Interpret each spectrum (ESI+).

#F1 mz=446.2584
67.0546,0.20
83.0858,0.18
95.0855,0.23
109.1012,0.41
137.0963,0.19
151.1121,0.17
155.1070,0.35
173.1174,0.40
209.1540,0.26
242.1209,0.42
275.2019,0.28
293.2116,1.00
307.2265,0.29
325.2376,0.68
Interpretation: Small ions: 173.1174 C9H17O3+, 155.1070 C9H15O2+, 151.1121 C10H15O+, 137.0963 C9H13O+, 109.1012 C8H13+, 95.0855 C7H11+, 83.0858 C6H11+, 67.0546 C5H7+. Tentative formulas, best first: C22H40NO6S+ (score 0.44, explains 100%). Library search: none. Eluted at 494 s.

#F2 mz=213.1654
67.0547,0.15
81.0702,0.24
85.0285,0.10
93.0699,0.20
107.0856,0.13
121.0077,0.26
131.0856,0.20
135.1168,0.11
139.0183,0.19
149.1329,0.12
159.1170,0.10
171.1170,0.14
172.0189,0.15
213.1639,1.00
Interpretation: The ion at 107.0856 would be the monomer if this is a proton-bound dimer. Small ions: 171.1170 C13H15+, 159.1170 C12H15+, 135.1168 C10H15+, 131.0856 C10H11+, 107.0856 C8H11+, 93.0699 C7H9+, 81.0702 C6H9+, 67.0547 C5H7+. No confident formula. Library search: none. Eluted at 556 s.

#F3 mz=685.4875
69.0703,0.07 (C5H9+)
71.0861,0.08 (C5H11+)
99.0806,0.07 (C6H11O+)
109.1014,0.06 (C8H13+)
111.1175,0.06 (C8H15+)
139.1120,0.15 (C9H15O+)
155.1071,0.13 (C9H15O2+)
171.1383,1.00 (C10H19O2+)
173.1171,0.11 (C9H17O3+)
211.1340,0.08 (C12H19O3+)
293.2105,0.13 (C18H29O3+)
406.0044,0.06
632.7343,0.05
668.6514,0.06
Interpretation: Best ion formula, uncertain: C38H69O10+. Eluted at 655 s.

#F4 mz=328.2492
67.0547,0.85 (C5H7+)
79.0545,0.62 (C6H7+)
81.0701,1.00 (C6H9+)
91.0544,0.60 (C7H7+)
93.0700,0.86 (C7H9+)
95.0857,0.92 (C7H11+)
105.0701,0.58 (C8H9+)
107.0858,0.82 (C8H11+)
109.1013,0.82 (C8H13+)
119.0854,0.76 (C9H11+)
121.1013,0.68 (C9H13+)
133.1015,0.76 (C10H13+)
155.1066,0.55 (C9H15O2+)
275.2012,0.81 (C18H27O2+ (2 H2O + NH3 lost))
Interpretation: Ion C18H34NO4+, likely [M+NH4]+ of C18H30O4; structure open. Eluted at 659 s.

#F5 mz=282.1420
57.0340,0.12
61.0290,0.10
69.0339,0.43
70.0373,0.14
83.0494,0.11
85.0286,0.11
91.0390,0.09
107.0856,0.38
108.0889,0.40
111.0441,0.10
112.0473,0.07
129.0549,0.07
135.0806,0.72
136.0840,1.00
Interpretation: Best ion formula, uncertain: C15H21O5+. What was isolated is the M+1 isotope of that ion. Eluted at 668 s.

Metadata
Organism or sample type: Bacteroides thetaiotaomicron
Instrument: Q Exactive
Preparation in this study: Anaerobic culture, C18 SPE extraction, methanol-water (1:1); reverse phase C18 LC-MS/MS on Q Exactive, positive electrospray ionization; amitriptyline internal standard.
Extract: C18 SPE, methanol-water (1:1)
Time: 72 h
Treatment: Pickles extract
Medium: PSB
Strain: VPI-5482
Method: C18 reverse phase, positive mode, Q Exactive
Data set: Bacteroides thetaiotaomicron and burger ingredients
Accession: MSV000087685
